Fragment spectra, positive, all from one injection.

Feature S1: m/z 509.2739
509.2735:100 "precursor", 491.2612:3 "C25H40NaO8+ (loss of H2O)", 447.2730:1, 394.1924:8, 393.1888:41 "C19H30NaO7+ (loss of C6H12O2)", 376.1812:8, 375.1782:38 "C19H28NaO6+ (loss of C6H14O3)", 358.1713:2,
357.1671:11, 331.1887:4 "C18H28NaO4+ (loss of C7H14O5)", 314.1812:1, 313.1774:6 "C18H26NaO3+ (loss of C7H16O6)", 307.2013:1, 295.1680:1, 271.1306:2 "C15H20NaO3+", 260.2368:1,
185.0966:1, 184.1210:1, 182.1184:2, 180.1025:2, 159.1171:1, 133.0866:1, 116.0709:1, 91.8909:1,
89.0599:2 "C4H9O2+", 86.0965:1, 83.0492:1, 70.0655:1
Best ion formula, uncertain: C25H42NaO9+. Retention 3.0 min.
Possible structures for C25H42O9 [M+Na]+ (probability): CCC(C)(C)C(=O)OC1CC(C)(O)C(O)C2=CC(O)C(C)C(CCC(O)CC(O)CC(=O)O)C21, p=22%; none of these, p=78%

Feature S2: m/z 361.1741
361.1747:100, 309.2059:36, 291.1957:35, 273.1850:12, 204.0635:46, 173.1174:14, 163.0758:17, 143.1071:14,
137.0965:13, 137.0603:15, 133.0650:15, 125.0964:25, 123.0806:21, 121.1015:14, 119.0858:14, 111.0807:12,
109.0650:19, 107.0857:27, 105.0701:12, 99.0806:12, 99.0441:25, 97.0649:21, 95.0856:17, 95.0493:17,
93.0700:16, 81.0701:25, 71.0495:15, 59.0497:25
Small ions: 173.1174 C9H17O3+, 143.1071 C8H15O2+, 137.0965 C9H13O+, 137.0603 C8H9O2+, 125.0964 C8H13O+, 123.0806 C8H11O+, 121.1015 C9H13+, 119.0858 C9H11+, 111.0807 C7H11O+, 109.0650 C7H9O+, 107.0857 C8H11+, 105.0701 C8H9+, 99.0806 C6H11O+, 99.0441 C5H7O2+, 97.0649 C6H9O+, 95.0856 C7H11+, 95.0493 C6H7O+, 93.0700 C7H9+, 81.0701 C6H9+, 71.0495 C4H7O+, 59.0497 C3H7O+. Retention 3.2 min.

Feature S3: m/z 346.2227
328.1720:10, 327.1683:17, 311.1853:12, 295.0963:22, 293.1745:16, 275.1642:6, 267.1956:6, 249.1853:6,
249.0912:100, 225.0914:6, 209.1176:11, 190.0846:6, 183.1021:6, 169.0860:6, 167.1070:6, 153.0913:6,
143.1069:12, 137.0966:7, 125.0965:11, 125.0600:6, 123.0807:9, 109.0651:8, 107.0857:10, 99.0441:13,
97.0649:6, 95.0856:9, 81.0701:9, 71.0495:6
Likely formula C17H28O6 ([M+NH4]+, ion C17H32NO6+). Much of the strong signal is not assigned to this ion. Retention 3.1 min.

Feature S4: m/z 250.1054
250.1052:100 "precursor", 233.1168:2, 231.1385:2, 229.0925:3, 205.1338:5, 191.1075:2, 151.1118:2 "C10H15O+ (loss of CH2NNaO3)", 149.0963:3 "C10H13O+ (loss of CH4NNaO3)",
145.1015:2, 136.0373:26 "C5H7NNaO2+ (loss of C6H10O2)", 135.0808:3 "C9H11O+ (loss of C2H6NNaO3)", 133.1015:4 "C10H13+ (loss of CH4NNaO4)", 131.0856:3 "C10H11+ (loss of CH6NNaO4)", 125.0962:2 "C8H13O+ (loss of C3H4NNaO3)", 123.0807:3 "C8H11O+ (loss of C3H6NNaO3)", 121.1016:3 "C9H13+ (loss of C2H4NNaO4)",
119.0858:2 "C9H11+ (loss of C2H6NNaO4)", 109.1013:2 "C8H13+ (loss of C3H4NNaO4)", 109.0649:4 "C7H9O+ (loss of C4H8NNaO3)", 107.0857:2 "C8H11+ (loss of C3H6NNaO4)", 105.0701:2 "C8H9+ (loss of C3H8NNaO4)", 99.0441:3 "C5H7O2+ (loss of C6H10NNaO2)", 95.0855:2 "C7H11+ (loss of C4H6NNaO4)", 93.0700:2 "C7H9+ (loss of C4H8NNaO4)",
91.8918:2, 85.0650:2 "C5H9O+ (loss of C6H8NNaO3)", 81.0701:2 "C6H9+ (loss of C5H8NNaO4)", 81.0337:2 "C5H5O+ (loss of C6H12NNaO3)"
Likely formula C11H17NO4 ([M+Na]+, ion C11H17NNaO4+). Retention 3.1 min.

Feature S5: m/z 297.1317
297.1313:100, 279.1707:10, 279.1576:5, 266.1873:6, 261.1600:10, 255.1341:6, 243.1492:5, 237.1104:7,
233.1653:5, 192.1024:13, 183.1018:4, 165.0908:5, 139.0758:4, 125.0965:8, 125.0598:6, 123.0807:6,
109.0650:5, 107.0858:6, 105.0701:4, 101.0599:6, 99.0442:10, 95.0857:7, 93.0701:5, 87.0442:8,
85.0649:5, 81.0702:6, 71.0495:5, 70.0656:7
Mass differences fit C2H4O2 to 237.1104. Small ions: 125.0965 C8H13O+, 125.0598 C7H9O2+, 123.0807 C8H11O+, 109.0650 C7H9O+, 107.0858 C8H11+, 105.0701 C8H9+, 101.0599 C5H9O2+, 99.0442 C5H7O2+, 95.0857 C7H11+, 93.0701 C7H9+, 87.0442 C4H7O2+, 85.0649 C5H9O+, 81.0702 C6H9+, 71.0495 C4H7O+, 70.0656 C4H8N+. Retention 3.0 min.

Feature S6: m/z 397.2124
397.2165:7 "precursor", 381.1758:3, 273.1325:15, 272.1284:100 "C16H18NO3+ (loss of C7H11NO)", 229.0926:4, 211.0821:2, 150.0916:2, 142.1595:2,
126.0917:12 "C7H12NO+", 109.0649:2, 99.0441:2, 86.0966:2, 83.0858:7 "C6H11+", 55.0548:6 "C4H7+"
Best ion formula, uncertain: C23H29N2O4+. Retention 3.1 min.

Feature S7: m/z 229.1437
229.1436:100 "precursor", 211.1331:11 "C12H19O3+ (loss of H2O)", 193.1228:12 "C12H17O2+ (loss of 2 H2O)", 183.1213:15, 182.1180:60, 175.1120:19 "C12H15O+ (loss of 3 H2O)", 165.1276:43 "C11H17O+ (loss of CH2O2 + H2O)", 157.1014:16 "C12H13+ (loss of H8O4)",
148.1205:10, 147.1171:96 "C11H15+ (loss of CH6O4)", 126.0552:7, 123.1171:21 "C9H15+ (loss of C3H6O4)", 123.0807:5 "C8H11O+ (loss of C4H10O3)", 121.1014:16 "C9H13+ (loss of C3H8O4)", 119.0858:15 "C9H11+ (loss of C3H10O4)", 114.0552:26,
109.0650:11 "C7H9O+ (loss of C5H12O3)", 107.0856:11 "C8H11+ (loss of C4H10O4)", 105.0700:16 "C8H9+ (loss of C4H12O4)", 97.0649:9 "C6H9O+ (loss of C6H12O3)", 95.0856:5 "C7H11+ (loss of C5H10O4)", 93.0701:6 "C7H9+ (loss of C5H12O4)", 91.0543:10 "C7H7+ (loss of C5H14O4)", 83.0857:5 "C6H11+ (loss of C6H10O4)",
81.0701:21 "C6H9+ (loss of C6H12O4)", 79.0545:5 "C6H7+ (loss of C6H14O4)", 69.0702:6 "C5H9+ (loss of C7H12O4)", 67.0546:7 "C5H7+ (loss of C7H14O4)"
A weak lead: FA 12:2;O2, C12H20O4, [M+H]+. Retention 3.1 min.

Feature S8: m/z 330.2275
330.2270:11 "precursor", 277.1801:10 "C17H25O3+ (loss of 2 H2O + NH3)", 267.1593:22 "C15H23O4+ (loss of C2H9NO)", 209.1173:10, 191.1183:63, 183.1021:7 "C10H15O3+ (loss of C7H17NO2)", 174.0917:69 "C11H12NO+ (loss of C6H20O4)", 167.1070:10 "C10H15O2+ (loss of C7H17NO3)",
156.0809:15 "C11H10N+ (loss of C6H22O5)", 155.1069:8 "C9H15O2+ (loss of C8H17NO3)", 149.0962:8 "C10H13O+ (loss of C7H19NO4)", 149.0601:28 "C9H9O2+ (loss of C8H23NO3)", 132.0811:12, 130.0655:100, 127.0756:7 "C7H11O2+", 125.0965:15 "C8H13O+",
123.0808:6 "C8H11O+", 121.1013:9 "C9H13+", 114.0916:20, 111.0806:6 "C7H11O+", 109.0651:9 "C7H9O+", 107.0856:9 "C8H11+", 99.0442:9 "C5H7O2+", 97.0649:6 "C6H9O+",
95.0856:6 "C7H11+", 93.0701:7 "C7H9+", 81.0701:7 "C6H9+", 72.0811:12
Ion formula C17H32NO5+; adduct and structure open. A better scan would help confirm this. Retention 3.1 min.

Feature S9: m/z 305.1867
305.1865:8 "precursor", 271.1544:18, 253.1437:14, 251.1645:9 "C15H23O3+ (loss of C2H2N2)", 245.1656:6 "C15H21N2O+ (loss of C2H4O2)", 235.1334:9 "C14H19O3+ (loss of C3H6N2)", 233.1539:4, 211.1332:19 "C12H19O3+ (loss of C5H6N2)",
193.1231:6 "C12H17O2+ (loss of C5H8N2O)", 192.1022:4 "C11H14NO2+ (loss of C6H11NO)", 181.1057:12, 180.1022:100 "C10H14NO2+ (loss of C7H11NO)", 175.1121:3, 166.0865:13 "C9H12NO2+ (loss of C8H13NO)", 161.1326:12 "C12H17+ (loss of C5H8N2O3)", 147.1170:3,
144.0811:3, 138.0917:8 "C8H12NO+ (loss of C9H13NO2)", 133.1015:5 "C10H13+ (loss of C7H12N2O3)", 126.0917:5 "C7H12NO+ (loss of C10H13NO2)", 124.0760:6 "C7H10NO+ (loss of C10H15NO2)", 120.0812:4, 111.0806:3, 109.0650:4 "C7H9O+ (loss of C10H16N2O2)",
107.0857:3, 99.0440:3, 95.0857:6 "C7H11+", 83.0857:3
Ion formula C17H25N2O3+; adduct and structure open. A better scan would help confirm this. Retention 3.0 min.

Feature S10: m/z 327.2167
327.2143:39 "precursor", 291.1960:32 "C18H27O3+ (loss of 2 H2O)", 209.1542:17 "C13H21O2+ (loss of C5H10O3)", 167.1071:20 "C10H15O2+ (loss of C8H16O3)", 163.0755:34 "C10H11O2+ (loss of C8H20O3)", 153.0912:24 "C9H13O2+ (loss of C9H18O3)", 143.1070:25 "C8H15O2+ (loss of C10H16O3)", 137.0965:17 "C9H13O+ (loss of C9H18O4)",
137.0601:41 "C8H9O2+ (loss of C10H22O3)", 135.0808:21 "C9H11O+ (loss of C9H20O4)", 133.1015:21 "C10H13+ (loss of C8H18O5)", 133.0652:17 "C9H9O+ (loss of C9H22O4)", 125.0964:48 "C8H13O+", 123.0807:28 "C8H11O+", 121.1016:28 "C9H13+", 111.0806:18 "C7H11O+",
109.1015:17 "C8H13+", 109.0650:17 "C7H9O+", 107.0858:43 "C8H11+", 99.0806:26 "C6H11O+", 99.0441:41 "C5H7O2+", 97.0650:23 "C6H9O+", 95.0857:32 "C7H11+", 95.0493:17 "C6H7O+",
85.0649:20 "C5H9O+", 81.0701:31 "C6H9+", 71.0494:26 "C4H7O+", 59.0496:100 "C3H7O+"
Likely formula C18H30O5 ([M+H]+, ion C18H31O5+). Retention 3.2 min.

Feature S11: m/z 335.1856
335.1834:15 "precursor", 317.1749:10 "C19H25O4+ (loss of H2O)", 299.1644:15 "C19H23O3+ (loss of 2 H2O)", 282.1208:43, 281.1529:11 "C19H21O2+ (loss of 3 H2O)", 281.1175:100, 263.1432:9 "C19H19O+ (loss of H8O4)", 263.1070:17,
257.1540:13 "C17H21O2+ (loss of C2H6O3)", 239.1433:16 "C17H19O+ (loss of C2H8O4)", 229.1588:11 "C16H21O+ (loss of C3H6O4)", 221.1327:11 "C17H17+ (loss of C2H10O5)", 213.1276:11 "C15H17O+ (loss of C4H10O4)", 205.0864:17 "C12H13O3+ (loss of C7H14O2)", 197.1331:9 "C15H17+ (loss of C4H10O5)", 195.1174:14,
189.1278:9 "C13H17O+ (loss of C6H10O4)", 188.0791:9, 187.1122:31 "C13H15O+ (loss of C6H12O4)", 187.0758:29 "C12H11O2+ (loss of C7H16O3)", 173.0964:12 "C12H13O+ (loss of C7H14O4)", 171.1171:12 "C13H15+ (loss of C6H12O5)", 169.1014:21 "C13H13+ (loss of C6H14O5)", 159.1170:9 "C12H15+ (loss of C7H12O5)",
145.0651:13 "C10H9O+ (loss of C9H18O4)", 134.0684:14, 133.0652:75 "C9H9O+", 107.0494:39 "C7H7O+"
Ion formula C19H27O5+; adduct and structure open. A better scan would help confirm this. Retention 3.0 min.

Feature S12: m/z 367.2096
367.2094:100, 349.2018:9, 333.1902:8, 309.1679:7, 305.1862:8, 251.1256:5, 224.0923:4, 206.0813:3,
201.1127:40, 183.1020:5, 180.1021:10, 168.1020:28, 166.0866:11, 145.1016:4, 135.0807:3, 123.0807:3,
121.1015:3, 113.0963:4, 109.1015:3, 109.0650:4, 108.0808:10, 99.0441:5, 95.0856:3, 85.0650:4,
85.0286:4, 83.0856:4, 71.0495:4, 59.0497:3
Best ion formula, uncertain: C18H32NaO6+. Retention 3.1 min.

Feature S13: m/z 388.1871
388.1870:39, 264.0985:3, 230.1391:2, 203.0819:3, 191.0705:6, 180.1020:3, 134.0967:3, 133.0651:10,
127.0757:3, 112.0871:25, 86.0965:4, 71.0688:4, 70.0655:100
Candidate ion formulas, none certain: C20H26N3O5+ (96% of fragment height). Top candidate: [M+H]+ of C20H25N3O5. Under C20H26N3O5+: fragments: 191.0705 C11H11O3+, 133.0651 C9H9O+, 112.0871 C5H10N3+, 86.0965 C5H12N+, 70.0655 C4H8N+. Retention 3.1 min.

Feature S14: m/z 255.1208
255.1205:100 "precursor", 237.1490:5, 221.1175:2, 219.1383:5, 211.0280:3, 209.1539:3, 201.1278:3, 193.1228:2,
191.1435:3, 179.1070:4 "C11H15O2+ (loss of H5NaO3)", 173.1326:4, 167.1433:4, 137.0965:3 "C9H13O+ (loss of C2H7NaO4)", 135.0807:4 "C9H11O+ (loss of C2H9NaO4)", 126.0918:2, 123.0806:2 "C8H11O+ (loss of C3H9NaO4)",
121.0652:2 "C8H9O+ (loss of C3H11NaO4)", 111.0806:2 "C7H11O+ (loss of C4H9NaO4)", 109.0650:6 "C7H9O+ (loss of C4H11NaO4)", 107.0858:4 "C8H11+ (loss of C3H9NaO5)", 99.0806:3 "C6H11O+ (loss of C5H9NaO4)", 97.0649:4 "C6H9O+ (loss of C5H11NaO4)", 95.0857:4 "C7H11+ (loss of C4H9NaO5)", 93.0700:3 "C7H9+ (loss of C4H11NaO5)",
89.0599:4 "C4H9O2+ (loss of C7H11NaO3)", 81.0701:11 "C6H9+ (loss of C5H11NaO5)", 71.0496:3 "C4H7O+ (loss of C7H13NaO4)", 67.0547:2 "C5H7+ (loss of C6H13NaO5)"
Likely formula C11H20O5 ([M+Na]+, ion C11H20NaO5+). Retention 3.0 min.

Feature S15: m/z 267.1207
267.1205:100 "precursor", 249.1487:9, 245.0698:4, 231.1382:6, 227.0594:2, 221.1172:2, 209.1176:14 "C12H17O3+ (loss of H3NaO2)", 207.1382:4,
193.1340:7, 191.1071:5 "C12H15O2+ (loss of H5NaO3)", 189.1279:5, 173.0966:3 "C12H13O+ (loss of H7NaO4)", 167.1068:4 "C10H15O2+ (loss of C2H5NaO3)", 149.0963:5 "C10H13O+ (loss of C2H7NaO4)", 141.0913:2 "C8H13O2+ (loss of C4H7NaO3)", 127.0757:4 "C7H11O2+ (loss of C5H9NaO3)",
125.0600:3 "C7H9O2+ (loss of C5H11NaO3)", 123.0806:4 "C8H11O+ (loss of C4H9NaO4)", 121.1014:3 "C9H13+ (loss of C3H7NaO5)", 119.0857:2 "C9H11+ (loss of C3H9NaO5)", 109.0649:3 "C7H9O+ (loss of C5H11NaO4)", 101.0599:2 "C5H9O2+ (loss of C7H11NaO3)", 99.0441:15 "C5H7O2+ (loss of C7H13NaO3)", 97.0650:2 "C6H9O+ (loss of C6H11NaO4)",
93.0701:2 "C7H9+ (loss of C5H11NaO5)", 80.0496:2, 71.0494:3 "C4H7O+ (loss of C8H13NaO4)", 69.0338:4 "C4H5O+ (loss of C8H15NaO4)"
Likely formula C12H20O5 ([M+Na]+, ion C12H20NaO5+). Retention 3.1 min.

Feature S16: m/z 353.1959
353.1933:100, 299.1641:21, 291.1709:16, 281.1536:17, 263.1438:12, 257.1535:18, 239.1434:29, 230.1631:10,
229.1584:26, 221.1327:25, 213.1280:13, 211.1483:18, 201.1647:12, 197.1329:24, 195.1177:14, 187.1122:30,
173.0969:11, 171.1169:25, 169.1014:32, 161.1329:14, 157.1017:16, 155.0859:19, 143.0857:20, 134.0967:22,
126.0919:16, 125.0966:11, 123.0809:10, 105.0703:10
Reads as calcium adduct ion (CaC13H33N2O6+). Retention 3.0 min.

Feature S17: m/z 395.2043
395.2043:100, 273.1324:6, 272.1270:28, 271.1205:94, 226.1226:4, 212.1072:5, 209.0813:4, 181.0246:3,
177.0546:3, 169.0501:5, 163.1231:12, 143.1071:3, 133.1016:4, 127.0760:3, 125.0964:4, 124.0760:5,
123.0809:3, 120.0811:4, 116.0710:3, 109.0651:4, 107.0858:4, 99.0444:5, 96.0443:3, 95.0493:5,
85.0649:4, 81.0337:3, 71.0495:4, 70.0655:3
Ion formula C19H32NaO7+; adduct and structure open. Another ion of the same compound would help confirm this. Retention 3.0 min.

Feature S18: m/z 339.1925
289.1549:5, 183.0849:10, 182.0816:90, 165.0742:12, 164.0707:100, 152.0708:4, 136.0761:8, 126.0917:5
Candidate ion formulas, none certain: C17H27N2O5+ (84% of fragment height). Small ions: 136.0761 C8H10NO+, 126.0917 C7H12NO+. Retention 3.1 min.

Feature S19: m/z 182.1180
182.1180:33 "precursor", 165.0913:4, 164.0708:15, 159.9693:14, 141.9590:22, 140.1073:4, 140.0711:6 "C7H10NO2+ (loss of C3H6)", 136.0761:11 "C8H10NO+ (loss of C2H6O)",
131.9746:17, 127.0158:5, 126.0553:25 "C6H8NO2+ (loss of C4H8)", 125.0600:5 "C7H9O2+ (loss of C3H7N)", 123.0807:13 "C8H11O+ (loss of C2H5NO)", 123.0443:6 "C7H7O2+ (loss of C3H9N)", 115.0586:6, 114.0552:100 "C5H8NO2+ (loss of C5H8)",
113.9639:82, 112.9670:4, 99.0441:4, 98.9843:12, 96.0808:4 "C6H10N+ (loss of C4H6O2)", 95.0856:5 "C7H11+ (loss of C3H5NO2)", 90.9477:4, 87.0442:4,
84.0445:4, 72.9374:9, 72.0447:5 "C3H6NO+ (loss of C7H10O)", 69.0703:24 "C5H9+ (loss of C5H7NO2)"
Likely formula C10H15NO2 ([M+H]+, ion C10H16NO2+). Retention 3.1 min.

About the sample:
Sample origin: Homo sapiens
Mass spectrometer: Q Exactive
Study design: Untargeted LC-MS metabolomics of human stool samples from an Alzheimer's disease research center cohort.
Material: stool
Title: U19 Stanford ADRC Samples
